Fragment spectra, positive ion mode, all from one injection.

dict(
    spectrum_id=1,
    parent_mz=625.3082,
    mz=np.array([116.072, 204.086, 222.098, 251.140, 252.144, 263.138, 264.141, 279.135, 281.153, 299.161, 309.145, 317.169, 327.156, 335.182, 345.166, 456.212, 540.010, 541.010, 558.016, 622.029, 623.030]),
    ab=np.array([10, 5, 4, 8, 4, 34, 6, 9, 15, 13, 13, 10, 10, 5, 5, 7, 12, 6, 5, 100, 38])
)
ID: Ion C29H45N4O11+, likely [M+H]+ of C29H44N4O11; structure open. Much of the strong signal is not assigned to this ion. Retention 3.8 min.

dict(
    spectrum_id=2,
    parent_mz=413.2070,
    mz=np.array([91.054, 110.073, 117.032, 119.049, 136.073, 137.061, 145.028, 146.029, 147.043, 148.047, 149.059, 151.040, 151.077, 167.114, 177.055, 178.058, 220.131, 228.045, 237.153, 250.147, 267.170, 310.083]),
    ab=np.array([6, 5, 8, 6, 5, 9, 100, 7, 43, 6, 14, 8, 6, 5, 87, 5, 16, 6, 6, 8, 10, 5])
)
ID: Ion C23H29N2O5+, likely [M+H]+ of C23H28N2O5; structure open. Estimated probability 0.83. Retention 4.1 min.
Possible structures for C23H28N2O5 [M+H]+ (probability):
  COc1cc(C=CC(=O)NCCCCNC(=O)CCc2ccc(O)cc2)ccc1O (in silico) (0.15)
  COc1cc(C=CC(=O)N(CCCCN)C(=O)CCc2ccc(O)cc2)ccc1O (in silico) (0.03)
  none of these (0.82)

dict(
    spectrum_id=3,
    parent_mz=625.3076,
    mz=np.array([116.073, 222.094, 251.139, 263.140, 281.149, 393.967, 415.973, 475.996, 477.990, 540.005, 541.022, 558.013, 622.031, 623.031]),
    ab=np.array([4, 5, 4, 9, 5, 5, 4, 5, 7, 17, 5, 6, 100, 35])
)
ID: Ion formula probably C29H45N4O11+. This scan alone may not settle the call. Much of the strong signal is not assigned to this ion. Retention 3.9 min.

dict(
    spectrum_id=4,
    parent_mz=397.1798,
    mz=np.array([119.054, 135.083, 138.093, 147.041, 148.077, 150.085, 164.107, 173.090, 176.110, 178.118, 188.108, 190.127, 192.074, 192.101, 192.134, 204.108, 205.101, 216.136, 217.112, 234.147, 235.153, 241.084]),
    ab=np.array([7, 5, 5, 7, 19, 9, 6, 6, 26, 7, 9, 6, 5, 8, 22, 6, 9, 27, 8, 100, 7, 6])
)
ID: Ion C19H29N2O5S+, likely [M+H]+ of C19H28N2O5S; structure open. Estimated probability 0.74. Retention 3.9 min.

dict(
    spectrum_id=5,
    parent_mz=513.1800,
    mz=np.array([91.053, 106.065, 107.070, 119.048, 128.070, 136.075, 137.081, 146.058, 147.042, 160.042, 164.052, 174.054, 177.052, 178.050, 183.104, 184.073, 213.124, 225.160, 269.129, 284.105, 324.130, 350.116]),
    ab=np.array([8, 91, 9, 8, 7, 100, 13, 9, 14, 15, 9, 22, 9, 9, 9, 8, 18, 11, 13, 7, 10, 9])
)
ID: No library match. No confident formula. Small ions: 106.065 C7H8N+. Retention 3.9 min.

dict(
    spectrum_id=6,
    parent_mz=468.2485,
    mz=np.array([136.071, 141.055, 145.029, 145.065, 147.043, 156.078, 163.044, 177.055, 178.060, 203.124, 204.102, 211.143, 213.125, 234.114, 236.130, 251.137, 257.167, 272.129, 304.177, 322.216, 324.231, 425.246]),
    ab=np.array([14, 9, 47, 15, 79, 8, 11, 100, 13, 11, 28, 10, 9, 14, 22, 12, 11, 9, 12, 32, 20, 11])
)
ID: Ion C26H34N3O5+, likely [M+H]+ of C26H33N3O5; structure open. Estimated probability 0.83. Retention 3.7 min.
Possible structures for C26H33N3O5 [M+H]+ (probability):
  COc1cc(C=CC(=O)NCCCCNCCCNC(=O)C=Cc2ccc(O)cc2)ccc1O (0.14)
  COc1cc(C=CC(=O)NCCCNCCCCNC(=O)C=Cc2ccc(O)cc2)ccc1O (0.05)
  COc1cc(C=CC(=O)NCCCCN(CCCN)C(=O)C=Cc2ccc(O)cc2)ccc1O (0.04)
  COc1cc(C=CC(=O)N(CCCN)CCCCNC(=O)C=Cc2ccc(O)cc2)ccc1O (0.04)
  none of these (0.73)

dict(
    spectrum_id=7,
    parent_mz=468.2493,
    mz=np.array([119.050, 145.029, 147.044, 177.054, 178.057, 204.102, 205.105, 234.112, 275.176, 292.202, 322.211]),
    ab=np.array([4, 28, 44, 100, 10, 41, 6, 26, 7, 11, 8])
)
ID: Tentatively COc1cc(C=CC(=O)NCCCCN(CCCN)C(=O)C=Cc2ccc(O)cc2)ccc1O or a related isomer (C26H33N3O5, [M+H]+). Class: Cinnamic acids and derivatives. Estimated probability 0.53. Retention 3.8 min.
Possible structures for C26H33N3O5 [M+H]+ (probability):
  COc1cc(C=CC(=O)NCCCCN(CCCN)C(=O)C=Cc2ccc(O)cc2)ccc1O (0.12)
  COc1cc(C=CC(=O)NCCCCNCCCNC(=O)C=Cc2ccc(O)cc2)ccc1O (0.11)
  COc1cc(C=CC(=O)N(CCCCN)CCCNC(=O)C=Cc2ccc(O)cc2)ccc1O (0.10)
  COc1cc(C=CC(=O)NCCCNCCCCNC(=O)C=Cc2ccc(O)cc2)ccc1O (0.05)
  none of these (0.62)

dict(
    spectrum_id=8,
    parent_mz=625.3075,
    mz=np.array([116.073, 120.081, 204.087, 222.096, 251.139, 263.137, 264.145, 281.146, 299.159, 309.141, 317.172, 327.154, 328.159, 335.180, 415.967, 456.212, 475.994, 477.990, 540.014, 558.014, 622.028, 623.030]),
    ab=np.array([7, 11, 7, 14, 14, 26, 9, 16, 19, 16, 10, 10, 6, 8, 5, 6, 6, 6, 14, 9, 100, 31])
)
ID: Ion C29H45N4O11+, likely [M+H]+ of C29H44N4O11; structure open. Much of the strong signal is not assigned to this ion. Retention 3.8 min.

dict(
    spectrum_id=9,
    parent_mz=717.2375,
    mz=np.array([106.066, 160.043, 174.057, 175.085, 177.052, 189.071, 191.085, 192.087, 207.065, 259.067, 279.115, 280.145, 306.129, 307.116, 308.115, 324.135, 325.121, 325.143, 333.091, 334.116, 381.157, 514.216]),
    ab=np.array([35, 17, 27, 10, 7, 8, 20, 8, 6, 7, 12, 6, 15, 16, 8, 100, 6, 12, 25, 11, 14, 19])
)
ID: Ion C32H41N6O9S2+, likely [M+H]+ of C32H40N6O9S2; structure open. This scan alone may not settle the call. Estimated probability 0.85. Retention 4.0 min.
Possible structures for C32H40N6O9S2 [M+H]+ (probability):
  CC1(C)SC(CN(C(=O)O)C(=O)C(NC(=O)C(NC(=O)C(N)c2ccccc2)C2NC(C(=O)O)C(C)(C)S2)c2ccccc2)NC1C(=O)O (0.36)
  CC1(C)SC(C(NC(=O)C(NC(=O)C(NC(=O)C(N)c2ccccc2)C2NC(C(=O)O)C(C)(C)S2)c2ccccc2)C(=O)O)NC1C(=O)O (0.15)
  CC1(C)SC(CNC(=O)C(NC(=O)C(NC(=O)C(NC(=O)O)c2ccccc2)C2NC(C(=O)O)C(C)(C)S2)c2ccccc2)NC1C(=O)O (in silico) (0.03)
  none of these (0.46)

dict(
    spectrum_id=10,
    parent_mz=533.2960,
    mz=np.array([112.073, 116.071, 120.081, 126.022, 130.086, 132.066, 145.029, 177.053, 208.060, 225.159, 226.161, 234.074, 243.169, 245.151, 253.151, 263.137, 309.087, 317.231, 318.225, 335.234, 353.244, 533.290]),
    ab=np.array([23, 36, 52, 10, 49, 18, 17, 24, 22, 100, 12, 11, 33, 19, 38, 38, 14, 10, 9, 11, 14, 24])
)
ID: Ion formula probably C27H41N4O7+. Estimated probability 0.73. Retention 3.9 min.

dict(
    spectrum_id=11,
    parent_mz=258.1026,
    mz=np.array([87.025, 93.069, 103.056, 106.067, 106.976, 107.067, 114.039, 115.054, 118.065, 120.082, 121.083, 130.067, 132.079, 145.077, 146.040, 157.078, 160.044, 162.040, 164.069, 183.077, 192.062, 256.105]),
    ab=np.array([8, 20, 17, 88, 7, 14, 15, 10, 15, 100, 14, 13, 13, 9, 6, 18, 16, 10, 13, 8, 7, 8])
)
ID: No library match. No confident formula. Small ions: 118.065 C8H8N+, 115.054 C9H7+, 93.069 C7H9+. Retention 4.0 min.

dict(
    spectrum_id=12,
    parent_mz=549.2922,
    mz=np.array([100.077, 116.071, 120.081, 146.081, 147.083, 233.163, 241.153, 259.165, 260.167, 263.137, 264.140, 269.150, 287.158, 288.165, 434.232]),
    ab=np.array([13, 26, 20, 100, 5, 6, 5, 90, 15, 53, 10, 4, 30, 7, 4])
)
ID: Ion formula probably C27H41N4O8+. Estimated probability 0.63. Retention 3.7 min.

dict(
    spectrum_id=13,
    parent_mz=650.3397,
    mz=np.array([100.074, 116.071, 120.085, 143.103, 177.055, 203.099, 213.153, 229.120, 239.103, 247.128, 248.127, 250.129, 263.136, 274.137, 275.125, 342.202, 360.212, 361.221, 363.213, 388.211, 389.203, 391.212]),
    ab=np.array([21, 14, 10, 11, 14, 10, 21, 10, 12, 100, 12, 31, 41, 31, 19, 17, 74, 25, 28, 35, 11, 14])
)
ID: Ion C31H48N5O10+, likely [M+H]+ of C31H47N5O10; structure open. Estimated probability 0.76. Retention 3.8 min.

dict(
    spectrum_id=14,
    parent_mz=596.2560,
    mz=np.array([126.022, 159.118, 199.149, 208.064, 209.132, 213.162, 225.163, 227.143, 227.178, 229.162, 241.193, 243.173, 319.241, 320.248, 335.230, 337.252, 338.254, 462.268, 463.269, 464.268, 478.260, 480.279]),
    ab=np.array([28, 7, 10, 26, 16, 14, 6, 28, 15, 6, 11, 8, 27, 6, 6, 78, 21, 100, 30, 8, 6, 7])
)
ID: Tentatively 3-Sulfocholyltaurine, CC(CCC(=O)NCCS(=O)(=O)O)C1CCC2C3C(O)CC4CC(OS(=O)(=O)O)CCC4(C)C3CC(O)C12C or a related isomer (C26H45NO10S2, [M+H]+). Class: Steroids and steroid derivatives. Estimated probability 0.52. Retention 4.1 min.
Possible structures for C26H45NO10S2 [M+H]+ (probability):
  3-Sulfocholyltaurine, CC(CCC(=O)NCCS(=O)(=O)O)C1CCC2C3C(O)CC4CC(OS(=O)(=O)O)CCC4(C)C3CC(O)C12C (0.40)
  CC(CCC(=O)NCCS(=O)(=O)O)C1CCC2C3C(OS(=O)(=O)O)CC4CC(O)CCC4(C)C3CC(O)C12C (0.13)
  CC(CCC(=O)NCCS(=O)(=O)O)C1CCC2C3C(OS(=O)(=O)O)C(O)C4CC(O)CCC4(C)C3CCC12C (0.06)
  none of these (0.41)

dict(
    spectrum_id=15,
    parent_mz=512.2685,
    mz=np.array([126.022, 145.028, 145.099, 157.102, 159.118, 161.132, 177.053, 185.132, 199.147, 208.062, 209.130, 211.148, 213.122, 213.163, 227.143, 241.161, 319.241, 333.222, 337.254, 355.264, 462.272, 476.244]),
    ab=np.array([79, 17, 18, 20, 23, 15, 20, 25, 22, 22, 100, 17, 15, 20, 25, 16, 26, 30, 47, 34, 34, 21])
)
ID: Composition C26H42NO7S+; not identified further. Class: Steroids and steroid derivatives. Estimated probability 0.99. Retention 4.2 min.

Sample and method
Organism or sample type: Mus musculus
Acquired on: maXis
Preparation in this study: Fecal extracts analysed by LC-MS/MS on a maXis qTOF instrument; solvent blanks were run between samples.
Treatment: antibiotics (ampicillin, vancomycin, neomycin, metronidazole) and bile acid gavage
Time: week 1
Material: feces
Method: maXis qTOF, LC-MS/MS
Project: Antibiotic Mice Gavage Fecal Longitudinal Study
